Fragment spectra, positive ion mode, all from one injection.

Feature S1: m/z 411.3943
(186.220,100%) "C12H28N+"
(200.200,91%) "C12H26NO+"
(119.085,47%) "C9H11+"
(201.204,20%)
(214.252,19%) "C14H32N+ loss of C11H19NO2"
(172.168,11%) "C10H22NO+"
(187.223,10%)
(411.389,10%) "C25H51N2O2+ precursor"
(57.070,9%) "C4H9+"
(69.069,9%) "C5H9+"
(213.160,6%) "C11H21N2O2+ loss of C14H30"
(96.086,6%)
(208.169,5%) "C13H22NO+"
(81.069,5%) "C6H9+"
Result: Ion C25H51N2O2+, likely [M+H]+ of C25H50N2O2; structure open. (p = 0.72). Retention 7.6 min.

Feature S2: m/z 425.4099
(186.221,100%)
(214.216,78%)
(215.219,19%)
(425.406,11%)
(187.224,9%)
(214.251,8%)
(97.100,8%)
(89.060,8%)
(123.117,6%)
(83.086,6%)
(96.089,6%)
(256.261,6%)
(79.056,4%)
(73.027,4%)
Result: Ranked ion formulas (unconfirmed): C26H53N2O2+ 0.71. The first would be C26H52N2O2 as [M+H]+. Assuming C26H53N2O2+: assigned ions: 256.261 C16H34NO+, 214.251 C14H32N+, 214.216 C13H28NO+, 186.221 C12H28N+, 123.117 C9H15+, 97.100 C7H13+, 83.086 C6H11+. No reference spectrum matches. Retention 8.0 min.

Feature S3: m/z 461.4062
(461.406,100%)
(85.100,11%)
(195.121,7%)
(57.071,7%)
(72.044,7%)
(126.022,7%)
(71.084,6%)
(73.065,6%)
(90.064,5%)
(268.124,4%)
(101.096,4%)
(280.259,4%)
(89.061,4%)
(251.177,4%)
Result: Fragments with one fitting formula: 85.100 C6H13+, 73.065 C4H9O+, 72.044 C3H6NO+. No confident formula. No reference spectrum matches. Retention 8.2 min.

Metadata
Organism or sample type: Tunicata
Acquired on: 6545 Q-TOF LC/MS
Preparation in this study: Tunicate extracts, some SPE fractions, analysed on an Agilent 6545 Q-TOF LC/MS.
Material: tunicate
Method: Agilent 6545 Q-TOF LC/MS
Title: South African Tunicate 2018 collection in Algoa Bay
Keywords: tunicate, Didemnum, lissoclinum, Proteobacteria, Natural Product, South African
